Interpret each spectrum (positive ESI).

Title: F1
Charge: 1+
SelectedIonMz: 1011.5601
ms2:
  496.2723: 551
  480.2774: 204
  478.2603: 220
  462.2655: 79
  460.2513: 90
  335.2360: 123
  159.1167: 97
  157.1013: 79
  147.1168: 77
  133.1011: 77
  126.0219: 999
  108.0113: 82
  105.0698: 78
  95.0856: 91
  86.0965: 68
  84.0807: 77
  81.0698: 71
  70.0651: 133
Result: Low-mass fragments fit 159.1167 C12H15+, 157.1013 C12H13+, 147.1168 C11H15+, 133.1011 C10H13+, 105.0698 C8H9+, 95.0856 C7H11+, 86.0965 C5H12N+, 84.0807 C5H10N+, 81.0698 C6H9+, 70.0651 C4H8N+. Retention time: 5.2 min.

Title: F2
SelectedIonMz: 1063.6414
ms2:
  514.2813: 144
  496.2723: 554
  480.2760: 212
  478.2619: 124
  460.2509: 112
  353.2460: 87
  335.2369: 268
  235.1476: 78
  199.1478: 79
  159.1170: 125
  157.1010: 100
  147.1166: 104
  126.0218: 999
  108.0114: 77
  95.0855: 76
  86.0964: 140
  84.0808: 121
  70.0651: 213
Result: Low-mass fragments fit 159.1170 C12H15+, 157.1010 C12H13+, 147.1166 C11H15+, 95.0855 C7H11+, 86.0964 C5H12N+, 84.0808 C5H10N+, 70.0651 C4H8N+. Often a marker: 70.0651 (proline immonium); isomers are possible. Retention time: 5.1 min.

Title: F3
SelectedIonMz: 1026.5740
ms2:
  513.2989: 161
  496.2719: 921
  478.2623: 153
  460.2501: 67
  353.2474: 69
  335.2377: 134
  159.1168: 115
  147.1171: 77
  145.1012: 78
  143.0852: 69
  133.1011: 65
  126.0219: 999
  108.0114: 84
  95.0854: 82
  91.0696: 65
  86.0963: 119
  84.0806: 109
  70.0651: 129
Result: Low-mass fragments fit 159.1168 C12H15+, 147.1171 C11H15+, 145.1012 C11H13+, 143.0852 C11H11+, 133.1011 C10H13+, 95.0854 C7H11+, 86.0963 C5H12N+, 84.0806 C5H10N+, 70.0651 C4H8N+. Retention time: 5.2 min.

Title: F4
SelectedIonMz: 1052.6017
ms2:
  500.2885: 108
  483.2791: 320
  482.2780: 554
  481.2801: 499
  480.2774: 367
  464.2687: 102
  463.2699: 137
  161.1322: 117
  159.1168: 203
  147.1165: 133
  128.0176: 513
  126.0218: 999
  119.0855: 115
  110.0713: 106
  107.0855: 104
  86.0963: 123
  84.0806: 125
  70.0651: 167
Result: Low-mass fragments fit 161.1322 C12H17+, 159.1168 C12H15+, 147.1165 C11H15+, 119.0855 C9H11+, 110.0713 C5H8N3+, 107.0855 C8H11+, 86.0963 C5H12N+, 84.0806 C5H10N+, 70.0651 C4H8N+. Often a marker: 70.0651 (proline immonium); isomers are possible. Retention time: 5.0 min.

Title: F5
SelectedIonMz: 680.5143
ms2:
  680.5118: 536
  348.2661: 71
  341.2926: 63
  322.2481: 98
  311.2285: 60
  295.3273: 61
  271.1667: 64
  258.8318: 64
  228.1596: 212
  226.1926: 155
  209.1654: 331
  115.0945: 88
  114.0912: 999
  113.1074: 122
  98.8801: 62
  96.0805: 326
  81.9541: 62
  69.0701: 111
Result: Tentatively O=C1CCCCCNC(=O)CCCCCNC(=O)CCCCCNC(=O)CCCCCNC(=O)CCCCCNC(=O)CCCCCN1 (C36H66N6O6, [M+H]+). The selected precursor is its M+1 isotope peak. Retention time: 4.5 min.

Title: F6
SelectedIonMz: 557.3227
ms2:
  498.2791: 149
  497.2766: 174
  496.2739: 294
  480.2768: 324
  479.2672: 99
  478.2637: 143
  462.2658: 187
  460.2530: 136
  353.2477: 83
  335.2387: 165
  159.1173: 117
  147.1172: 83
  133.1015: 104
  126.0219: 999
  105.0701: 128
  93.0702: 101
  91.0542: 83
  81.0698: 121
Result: Low-mass fragments fit 147.1172 C11H15+, 133.1015 C10H13+, 105.0701 C8H9+, 93.0702 C7H9+, 91.0542 C7H7+, 81.0698 C6H9+. Retention time: 5.3 min.

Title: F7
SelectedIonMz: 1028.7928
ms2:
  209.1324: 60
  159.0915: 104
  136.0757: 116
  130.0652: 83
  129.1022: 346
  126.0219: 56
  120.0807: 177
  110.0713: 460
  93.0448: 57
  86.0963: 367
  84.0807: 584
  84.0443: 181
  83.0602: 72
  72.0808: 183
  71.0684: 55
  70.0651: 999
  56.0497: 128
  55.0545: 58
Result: Low-mass fragments fit 159.0915 C10H11N2+, 136.0757 C8H10NO+, 130.0652 C9H8N+, 129.1022 C6H13N2O+, 120.0807 C8H10N+, 110.0713 C5H8N3+, 93.0448 C5H5N2+, 86.0963 C5H12N+, 84.0807 C5H10N+, 84.0443 C4H6NO+, 83.0602 C4H7N2+, 72.0808 C4H10N+, 70.0651 C4H8N+, 56.0497 C3H6N+, 55.0545 C4H7+. Often a marker: 120.0807 (phenylalanine immonium), 110.0713 (histidine immonium), 86.0963 (leucine or isoleucine immonium); isomers are possible. Retention time: 5.0 min.

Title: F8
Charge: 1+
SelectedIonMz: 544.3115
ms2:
  351.2520: 357  # C21H35O4+ (C6H11NO6 lost)
  315.2310: 577  # C21H31O2+
  297.2210: 999  # C21H29O+
  279.2104: 253  # C21H27+
  255.2101: 186  # C19H27+
  239.1798: 67  # C18H23+
  197.1332: 76  # C15H17+
  185.1326: 72  # C14H17+
  171.1173: 76  # C13H15+
  159.1166: 183  # C12H15+
  145.1015: 86  # C11H13+
  141.0181: 133  # C6H5O4+
  131.0855: 78  # C10H11+
  105.0699: 70  # C8H9+
  95.0854: 94  # C7H11+
  95.0126: 79  # C5H3O2+
  85.0646: 132  # C5H9O+
  81.0698: 96  # C6H9+
Result: Ion C27H46NO10+, likely [M+NH4]+ of C27H42O10; structure open. Likely class: Steroids and steroid derivatives. A better scan would help confirm this. Retention time: 4.5 min.

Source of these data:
Organism: Mus musculus
Mass spectrometer: Q Exactive
Preparation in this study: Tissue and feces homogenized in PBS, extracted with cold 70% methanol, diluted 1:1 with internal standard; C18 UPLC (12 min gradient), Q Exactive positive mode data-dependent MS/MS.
Sample metadata: material: gallbladder; genotype: wild type; extract: 70% methanol
Title: BAAT knockout mouse metabolome
Repository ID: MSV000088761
